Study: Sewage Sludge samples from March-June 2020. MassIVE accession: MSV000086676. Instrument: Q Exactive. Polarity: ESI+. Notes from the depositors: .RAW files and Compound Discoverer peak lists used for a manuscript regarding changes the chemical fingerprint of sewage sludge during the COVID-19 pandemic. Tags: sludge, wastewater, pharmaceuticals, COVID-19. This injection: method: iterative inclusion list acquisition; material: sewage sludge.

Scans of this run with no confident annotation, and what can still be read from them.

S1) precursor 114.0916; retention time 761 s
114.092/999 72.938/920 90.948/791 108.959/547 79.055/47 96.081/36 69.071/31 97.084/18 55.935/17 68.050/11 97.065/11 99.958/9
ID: Best ion formula, uncertain: C6H12NO+. Much of the strong signal is not assigned to this ion.

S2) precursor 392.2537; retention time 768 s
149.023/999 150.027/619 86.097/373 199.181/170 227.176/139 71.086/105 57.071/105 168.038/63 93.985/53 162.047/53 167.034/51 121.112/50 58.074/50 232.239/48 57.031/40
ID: Tentatively Leu-Leu-Phe, CC(C)CC(N)C(=O)NC(CC(C)C)C(=O)NC(Cc1ccccc1)C(=O)O or a related isomer (C21H33N3O4, [M+H]+). Likely class: Polypeptides.
Ranked candidates for C21H33N3O4 [M+H]+: Leu-Leu-Phe, CC(C)CC(N)C(=O)NC(CC(C)C)C(=O)NC(Cc1ccccc1)C(=O)O 0.18; Leu-Ile-Phe, CCC(C)C(NC(=O)C(N)CC(C)C)C(=O)NC(Cc1ccccc1)C(=O)O 0.10; Ile-Leu-Phe, CCC(C)C(N)C(=O)NC(CC(C)C)C(=O)NC(Cc1ccccc1)C(=O)O 0.06; Ile-Ile-Phe, CCC(C)C(N)C(=O)NC(C(=O)NC(Cc1ccccc1)C(=O)O)C(C)CC 0.06; something else 0.60

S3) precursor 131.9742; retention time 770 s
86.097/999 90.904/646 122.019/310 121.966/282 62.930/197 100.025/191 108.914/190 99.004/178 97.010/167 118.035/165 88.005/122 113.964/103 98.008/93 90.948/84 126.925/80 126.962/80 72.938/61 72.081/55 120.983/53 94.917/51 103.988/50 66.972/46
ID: Neutral losses: H2O to 113.964.

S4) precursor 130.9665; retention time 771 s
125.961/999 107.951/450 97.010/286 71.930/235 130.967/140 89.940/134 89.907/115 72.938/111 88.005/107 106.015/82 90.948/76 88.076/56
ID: Likely inorganic or metal-containing ion.

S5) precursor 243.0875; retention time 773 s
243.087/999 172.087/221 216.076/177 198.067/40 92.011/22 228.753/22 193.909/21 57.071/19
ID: Neutral losses: CH3NO to 198.067. [M+H]+ of C12H10N4O2; best candidate, uncertain: lumichrome, Cc1cc2nc3[nH]c(=O)[nH]c(=O)c3nc2cc1C. Likely class: Pteridines and derivatives. A better scan would help confirm this.
Ranked candidates for C12H10N4O2 [M+H]+: lumichrome, Cc1cc2nc3[nH]c(=O)[nH]c(=O)c3nc2cc1C 0.52; Cc1cc(C)c2nc3c(=O)[nH][nH]c(=O)c3nc2c1 0.10; 8,9-dimethyl-1H-pyrimido[5,4-c]cinnoline-2,4-dione, Cc1cc2nnc3c(=O)[nH]c(=O)[nH]c3c2cc1C 0.03; something else 0.35

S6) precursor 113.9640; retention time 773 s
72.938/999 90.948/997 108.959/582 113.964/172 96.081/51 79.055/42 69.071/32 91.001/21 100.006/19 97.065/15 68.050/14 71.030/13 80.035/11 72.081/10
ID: Reads as iron adduct ion (FeC2H4NO+).

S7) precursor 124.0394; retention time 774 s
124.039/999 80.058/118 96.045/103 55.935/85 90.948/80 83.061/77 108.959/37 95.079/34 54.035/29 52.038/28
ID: Neutral losses: CO to 96.045. Likely formula C6H5NO2 ([M+H]+, ion C6H6NO2+).

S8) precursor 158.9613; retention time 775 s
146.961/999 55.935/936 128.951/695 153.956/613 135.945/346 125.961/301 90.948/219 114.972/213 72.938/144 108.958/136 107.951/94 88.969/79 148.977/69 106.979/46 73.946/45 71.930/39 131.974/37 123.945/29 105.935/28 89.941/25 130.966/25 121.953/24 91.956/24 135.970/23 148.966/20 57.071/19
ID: Likely inorganic or metal-containing ion.

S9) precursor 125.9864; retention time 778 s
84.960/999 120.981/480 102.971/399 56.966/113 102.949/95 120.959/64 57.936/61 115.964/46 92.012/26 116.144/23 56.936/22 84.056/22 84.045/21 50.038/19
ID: Likely inorganic or metal-containing ion.

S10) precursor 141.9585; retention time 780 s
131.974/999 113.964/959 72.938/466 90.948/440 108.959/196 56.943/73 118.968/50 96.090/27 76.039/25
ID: Likely inorganic or metal-containing ion.

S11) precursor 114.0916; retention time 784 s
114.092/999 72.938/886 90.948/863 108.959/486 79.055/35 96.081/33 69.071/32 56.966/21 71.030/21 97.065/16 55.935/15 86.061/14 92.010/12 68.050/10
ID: Best ion formula, uncertain: C6H12NO+. Much of the strong signal is not assigned to this ion.

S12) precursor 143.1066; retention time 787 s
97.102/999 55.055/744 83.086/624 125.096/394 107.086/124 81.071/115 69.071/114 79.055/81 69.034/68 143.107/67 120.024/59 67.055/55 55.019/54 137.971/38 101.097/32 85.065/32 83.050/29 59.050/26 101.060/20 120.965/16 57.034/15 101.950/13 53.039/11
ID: Neutral losses: H2O to 125.096, 2 H2O to 107.086, CH2O2 to 97.102, C2H4O2 to 83.086. Tentatively gamma-Octanolactone, CCCCC1CCC(=O)O1 or a related isomer (C8H14O2, [M+H]+).
Ranked candidates for C8H14O2 [M+H]+: gamma-Octanolactone, CCCCC1CCC(=O)O1 0.50; CCCC1CCCC(=O)O1 0.17; something else 0.33

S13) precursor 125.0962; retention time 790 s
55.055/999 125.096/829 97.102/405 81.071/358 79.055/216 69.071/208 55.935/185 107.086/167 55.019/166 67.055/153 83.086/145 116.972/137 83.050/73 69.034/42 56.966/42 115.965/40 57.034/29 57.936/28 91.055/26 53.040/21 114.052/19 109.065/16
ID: Neutral losses: H2O to 107.086, CO to 97.102, C2H2O to 83.086, C2H6O to 79.055. Peaks explained: 97.102 C7H13+, 81.071 C6H9+, 55.055 C4H7+. Likely formula C8H12O ([M+H]+, ion C8H13O+).

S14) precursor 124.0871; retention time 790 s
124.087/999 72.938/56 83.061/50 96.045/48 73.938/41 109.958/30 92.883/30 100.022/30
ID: Best ion formula, uncertain: C6H10N3+. A better scan would help confirm this.

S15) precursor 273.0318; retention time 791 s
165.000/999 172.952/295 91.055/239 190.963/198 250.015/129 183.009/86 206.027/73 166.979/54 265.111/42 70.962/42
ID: By mass alone: 91.055 C7H7+. Often a marker: 91.055 (benzyl or tropylium); isomers are possible.

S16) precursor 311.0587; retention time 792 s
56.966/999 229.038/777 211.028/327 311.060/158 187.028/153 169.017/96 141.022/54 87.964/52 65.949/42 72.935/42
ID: Reads as calcium adduct ion (CaC16H15O4+).
